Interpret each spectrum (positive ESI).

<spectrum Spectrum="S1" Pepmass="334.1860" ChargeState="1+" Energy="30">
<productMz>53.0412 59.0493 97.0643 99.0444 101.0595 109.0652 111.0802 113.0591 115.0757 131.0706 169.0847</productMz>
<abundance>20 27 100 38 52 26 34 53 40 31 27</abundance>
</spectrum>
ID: C15H28NO7+; most likely C15H24O7 as [M+NH4]+. No structure assigned. Estimated probability 0.80. Observed at 2.9 min.
Peaks: 169.0847 C9H13O3+ (loss of C6H15NO4) | 131.0706 C6H11O3+ | 115.0757 C6H11O2+ | 113.0591 C6H9O2+ | 111.0802 C7H11O+ | 109.0652 C7H9O+ | 101.0595 C5H9O2+ | 99.0444 C5H7O2+ | 97.0643 C6H9O+ | 59.0493 C3H7O+

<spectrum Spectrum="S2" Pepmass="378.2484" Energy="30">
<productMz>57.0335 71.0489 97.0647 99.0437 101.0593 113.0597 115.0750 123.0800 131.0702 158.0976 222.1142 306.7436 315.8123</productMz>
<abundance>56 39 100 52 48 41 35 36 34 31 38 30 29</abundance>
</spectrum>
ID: C18H36NO7+; most likely C18H32O7 as [M+NH4]+. No structure assigned. Estimated probability 0.86. The spectrum may be mixed. Observed at 2.8 min.
Peaks: 131.0702 C6H11O3+ | 123.0800 C8H11O+ | 115.0750 C6H11O2+ | 113.0597 C6H9O2+ | 101.0593 C5H9O2+ | 99.0437 C5H7O2+ | 97.0647 C6H9O+ | 71.0489 C4H7O+ | 57.0335 C3H5O+

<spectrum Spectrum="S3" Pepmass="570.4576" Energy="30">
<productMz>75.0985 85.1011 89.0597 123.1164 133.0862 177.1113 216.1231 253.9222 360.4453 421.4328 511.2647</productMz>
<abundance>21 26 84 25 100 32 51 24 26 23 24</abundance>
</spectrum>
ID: The ion is C29H64NO9+. Class: Organooxygen compounds. A better scan would help confirm this. Estimated probability 0.95. Observed at 2.8 min.
Peaks: 216.1231 C10H18NO4+ | 177.1113 C8H17O4+ | 133.0862 C6H13O3+ | 123.1164 C9H15+ | 89.0597 C4H9O2+ | 85.1011 C6H13+

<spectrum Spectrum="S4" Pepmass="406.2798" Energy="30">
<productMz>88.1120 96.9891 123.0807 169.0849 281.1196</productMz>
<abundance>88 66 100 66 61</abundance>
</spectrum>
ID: Best ion formula, uncertain: C20H40NO7+. A better scan would help confirm this. Estimated probability 0.83. The spectrum may be mixed. Observed at 2.8 min.
Peaks: 169.0849 C9H13O3+ | 123.0807 C8H11O+ | 88.1120 C5H14N+

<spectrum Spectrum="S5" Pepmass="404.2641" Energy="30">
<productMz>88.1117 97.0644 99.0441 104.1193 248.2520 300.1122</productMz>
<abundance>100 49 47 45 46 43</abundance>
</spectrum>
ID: Best ion formula, uncertain: C20H38NO7+. A better scan would help confirm this. Estimated probability 0.88. The spectrum may be mixed. Observed at 2.8 min.
Peaks: 99.0441 C5H7O2+ | 97.0644 C6H9O+ | 88.1117 C5H14N+

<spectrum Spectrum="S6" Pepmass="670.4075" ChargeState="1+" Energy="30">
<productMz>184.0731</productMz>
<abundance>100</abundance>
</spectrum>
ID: Best ion formula, uncertain: C35H61NO9P+. Class: Glycerophospholipids. Estimated probability 0.84. Observed at 2.8 min.
Peaks: 184.0731 C5H15NO4P+

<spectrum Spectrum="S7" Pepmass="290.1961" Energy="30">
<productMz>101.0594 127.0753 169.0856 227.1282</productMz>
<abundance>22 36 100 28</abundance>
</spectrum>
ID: C14H28NO5+; most likely C14H24O5 as [M+NH4]+. No structure assigned. Some main peaks are unassigned, so the spectrum may be mixed. The spectrum may be mixed. Observed at 2.8 min.

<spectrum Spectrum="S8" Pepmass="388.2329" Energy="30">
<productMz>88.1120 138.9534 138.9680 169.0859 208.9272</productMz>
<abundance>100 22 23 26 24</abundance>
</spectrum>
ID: Best ion formula, uncertain: C19H34NO7+. Another ion of the same compound would help confirm this. Estimated probability 0.76. The spectrum may be mixed. Observed at 2.8 min.
Peaks: 169.0859 C9H13O3+ | 88.1120 C5H14N+

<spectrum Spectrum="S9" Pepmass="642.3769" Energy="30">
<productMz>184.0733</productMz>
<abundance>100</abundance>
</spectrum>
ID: Best ion formula, uncertain: C33H57NO9P+. A better scan would help confirm this. Estimated probability 0.71. Observed at 2.8 min.
Peaks: 184.0733 C5H15NO4P+

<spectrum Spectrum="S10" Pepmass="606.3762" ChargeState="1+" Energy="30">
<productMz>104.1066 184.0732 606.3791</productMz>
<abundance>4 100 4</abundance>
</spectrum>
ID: Tentatively the lipid PC 22:2;O (C30H56NO9P, [M+H]+). Estimated probability 0.56. Observed at 2.9 min.
Peaks: 606.3791 precursor | 184.0732 C5H15NO4P+ | 104.1066 C5H14NO+

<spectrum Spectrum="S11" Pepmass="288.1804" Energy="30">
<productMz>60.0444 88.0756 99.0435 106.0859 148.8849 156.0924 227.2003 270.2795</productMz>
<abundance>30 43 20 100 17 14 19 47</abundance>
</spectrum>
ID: Best ion formula, uncertain: C14H26NO5+. Estimated probability 0.76. The spectrum may be mixed. Observed at 2.8 min.
Peaks: 156.0924 C12H12+• | 106.0859 C4H12NO2+ (loss of C10H14O3) | 99.0435 C5H7O2+ (loss of C9H19NO3) | 88.0756 C4H10NO+ | 60.0444 C2H6NO+

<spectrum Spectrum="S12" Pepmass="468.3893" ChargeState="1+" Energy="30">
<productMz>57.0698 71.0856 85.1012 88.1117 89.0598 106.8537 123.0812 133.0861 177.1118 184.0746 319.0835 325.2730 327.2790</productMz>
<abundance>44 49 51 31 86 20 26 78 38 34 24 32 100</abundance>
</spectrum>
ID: Fragments with one fitting formula: 133.0861 C6H13O3+, 89.0598 C4H9O2+, 88.1117 C5H14N+, 85.1012 C6H13+, 71.0856 C5H11+, 57.0698 C4H9+. Possible markers: 133.0861 (polyethylene glycol unit), 89.0598 (polyethylene glycol unit). The spectrum may be mixed. Observed at 2.8 min.

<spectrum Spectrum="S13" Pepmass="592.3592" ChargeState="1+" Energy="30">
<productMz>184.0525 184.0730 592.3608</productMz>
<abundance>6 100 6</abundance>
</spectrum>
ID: Best ion formula, uncertain: C29H55NO9P+. A better scan would help confirm this. Estimated probability 0.70. Observed at 2.8 min.
Peaks: 592.3608 precursor | 184.0730 C5H15NO4P+

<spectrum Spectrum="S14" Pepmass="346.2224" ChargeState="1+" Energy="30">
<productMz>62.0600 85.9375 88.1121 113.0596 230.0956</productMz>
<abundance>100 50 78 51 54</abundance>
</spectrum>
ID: Best ion formula, uncertain: C17H32NO6+. A better scan would help confirm this. Estimated probability 0.88. Observed at 2.8 min.
Peaks: 113.0596 C6H9O2+ | 88.1121 C5H14N+ | 62.0600 C2H8NO+

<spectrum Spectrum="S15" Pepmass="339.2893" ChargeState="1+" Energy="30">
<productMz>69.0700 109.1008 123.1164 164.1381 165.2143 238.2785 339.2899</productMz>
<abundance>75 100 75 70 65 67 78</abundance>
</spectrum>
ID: Best ion formula, uncertain: C21H39O3+. Estimated probability 0.75. Observed at 2.9 min.
Ranked candidates for C21H38O3 [M+H]+: C=C(C)C(CO)CCC(C)=CCCC(C)CCOC(=O)C(C)(C)C: 13% | CCC1CC(CC)C(C(C)(O)CC(=O)OC2(C(C)C)CCCC2)C1: 7% | 2-[(5-cyclohexyl-10-ethenoxydecan-5-yl)oxymethyl]oxirane, C=COCCCCCC(CCCC)(OCC1CO1)C1CCCCC1: 4% | not listed: 76%
Peaks: 339.2899 precursor | 123.1164 C9H15+ | 109.1008 C8H13+ | 69.0700 C5H9+

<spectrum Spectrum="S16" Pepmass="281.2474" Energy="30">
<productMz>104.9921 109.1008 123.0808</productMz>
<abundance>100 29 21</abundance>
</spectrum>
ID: Best ion formula, uncertain: C18H33O2+. Some main peaks are unassigned, so the spectrum may be mixed. The spectrum may be mixed. Observed at 2.8 min.

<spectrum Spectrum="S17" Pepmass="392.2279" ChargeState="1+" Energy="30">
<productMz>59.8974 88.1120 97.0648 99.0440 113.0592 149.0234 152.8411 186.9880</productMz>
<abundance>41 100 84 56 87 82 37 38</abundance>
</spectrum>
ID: Best ion formula, uncertain: C18H34NO8+. A better scan would help confirm this. Estimated probability 0.73. Observed at 2.8 min.
Peaks: 149.0234 C8H5O3+ | 113.0592 C6H9O2+ | 99.0440 C5H7O2+ | 97.0648 C6H9O+ | 88.1120 C5H14N+

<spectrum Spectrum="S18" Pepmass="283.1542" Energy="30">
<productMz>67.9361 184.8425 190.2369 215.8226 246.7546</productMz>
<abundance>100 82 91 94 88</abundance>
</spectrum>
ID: Best ion formula, uncertain: C15H23O5+. A better scan would help confirm this. Some main peaks are unassigned, so the spectrum may be mixed. The spectrum may be mixed. Observed at 2.8 min.

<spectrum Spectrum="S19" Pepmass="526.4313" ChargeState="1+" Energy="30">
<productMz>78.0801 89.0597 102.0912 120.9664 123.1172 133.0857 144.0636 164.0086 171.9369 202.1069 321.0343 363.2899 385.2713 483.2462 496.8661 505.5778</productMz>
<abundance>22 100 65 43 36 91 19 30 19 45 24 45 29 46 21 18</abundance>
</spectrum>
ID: The ion is C27H60NO8+. A better scan would help confirm this. Estimated probability 0.92. The spectrum may be mixed. Observed at 2.8 min.
Peaks: 202.1069 C9H16NO4+ | 123.1172 C9H15+

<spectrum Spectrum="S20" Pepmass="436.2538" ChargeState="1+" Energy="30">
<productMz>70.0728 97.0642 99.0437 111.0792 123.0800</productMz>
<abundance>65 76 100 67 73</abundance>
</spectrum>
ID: Best ion formula, uncertain: C20H38NO9+. This spectrum alone may not be enough to confirm it. Estimated probability 0.66. Observed at 2.8 min.
Peaks: 123.0800 C8H11O+ | 99.0437 C5H7O2+ | 97.0642 C6H9O+

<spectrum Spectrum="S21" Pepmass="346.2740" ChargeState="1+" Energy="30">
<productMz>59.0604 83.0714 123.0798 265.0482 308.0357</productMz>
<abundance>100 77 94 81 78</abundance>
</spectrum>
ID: Best ion formula, uncertain: C22H36NO2+. Some main peaks are unassigned, so the spectrum may be mixed. The spectrum may be mixed. Observed at 2.8 min.

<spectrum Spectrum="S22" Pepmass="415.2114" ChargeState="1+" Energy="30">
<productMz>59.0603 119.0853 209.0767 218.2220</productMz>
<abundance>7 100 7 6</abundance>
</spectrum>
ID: Best ion formula, uncertain: C24H31O6+. Estimated probability 0.64. The spectrum may be mixed. Observed at 2.8 min.
Ranked candidates: Schizandrin, COc1cc2c(c(OC)c1OC)-c1c(cc(OC)c(OC)c1OC)CC(C)(O)C(C)C2 as [M+H-H2O]+: 26% | Dimethyldibenzylidene sorbitol, Cc1ccc(C2OC3COC(c4ccc(C)c(C)c4)OC3C(C(O)CO)O2)cc1C as [M+H]+: 4% | not listed: 70%
Peaks: 119.0853 C9H11+

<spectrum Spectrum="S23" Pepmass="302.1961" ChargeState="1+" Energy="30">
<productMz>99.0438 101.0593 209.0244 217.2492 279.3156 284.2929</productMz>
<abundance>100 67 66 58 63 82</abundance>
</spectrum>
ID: Best ion formula, uncertain: C15H28NO5+. Some main peaks are unassigned, so the spectrum may be mixed. Observed at 2.9 min.

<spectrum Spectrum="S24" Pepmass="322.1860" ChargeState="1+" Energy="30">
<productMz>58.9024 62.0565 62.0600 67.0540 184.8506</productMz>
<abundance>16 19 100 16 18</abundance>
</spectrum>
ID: Best ion formula, uncertain: C14H28NO7+. Another ion of the same compound would help confirm this. Estimated probability 0.78. The spectrum may be mixed. Observed at 2.8 min.
Peaks: 67.0540 C5H7+ | 62.0600 C2H8NO+

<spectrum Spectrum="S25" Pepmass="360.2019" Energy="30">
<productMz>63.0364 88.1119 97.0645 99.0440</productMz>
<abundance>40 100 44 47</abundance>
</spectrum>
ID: Best ion formula, uncertain: C17H30NO7+. A better scan would help confirm this. Estimated probability 0.83. The spectrum may be mixed. Observed at 2.8 min.
Peaks: 99.0440 C5H7O2+ | 97.0645 C6H9O+ | 88.1119 C5H14N+

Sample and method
Acquired on: Thermo Orbitrap ID-X Tribrid
Method: positive mode lipidomics, C18
Run type: pooled QC
Run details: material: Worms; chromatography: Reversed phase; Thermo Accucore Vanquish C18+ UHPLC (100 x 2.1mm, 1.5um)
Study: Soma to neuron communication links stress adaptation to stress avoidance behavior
